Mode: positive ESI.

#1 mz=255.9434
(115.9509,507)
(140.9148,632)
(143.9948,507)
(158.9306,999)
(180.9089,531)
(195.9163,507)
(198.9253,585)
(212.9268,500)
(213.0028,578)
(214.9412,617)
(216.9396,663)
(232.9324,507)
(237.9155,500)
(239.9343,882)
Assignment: Likely inorganic or metal-containing ion. Confidence 0.65. Elutes at 811 s.

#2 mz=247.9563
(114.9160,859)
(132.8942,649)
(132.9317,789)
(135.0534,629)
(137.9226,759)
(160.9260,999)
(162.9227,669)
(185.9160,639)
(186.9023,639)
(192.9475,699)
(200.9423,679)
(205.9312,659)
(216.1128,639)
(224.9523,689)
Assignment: Likely inorganic or metal-containing ion. Confidence 0.65. Elutes at 801 s.

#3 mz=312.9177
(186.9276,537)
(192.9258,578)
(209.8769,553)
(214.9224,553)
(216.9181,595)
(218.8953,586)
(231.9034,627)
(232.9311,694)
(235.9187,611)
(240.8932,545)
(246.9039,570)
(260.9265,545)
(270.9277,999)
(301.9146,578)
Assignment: Likely inorganic or metal-containing ion. Confidence 0.65. Elutes at 823 s.

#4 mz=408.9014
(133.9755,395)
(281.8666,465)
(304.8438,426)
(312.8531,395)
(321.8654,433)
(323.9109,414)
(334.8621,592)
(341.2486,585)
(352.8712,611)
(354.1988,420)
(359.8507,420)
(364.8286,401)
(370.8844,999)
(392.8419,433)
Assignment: Likely inorganic or metal-containing ion. Confidence 0.65. Elutes at 826 s.

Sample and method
Sample origin: Homo sapiens
MS platform: maXis
Preparation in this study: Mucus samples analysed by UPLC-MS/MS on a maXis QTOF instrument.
Study design: Mucus samples from cystic fibrosis patients (paired lung and sinus), non-CF sinusitis patients and healthy controls were profiled by LC-MS/MS. The design allows comparing sample site (lung vs sinus) within patients.
Material: lung mucus (sputum)
Data set: CF sinusitis samples
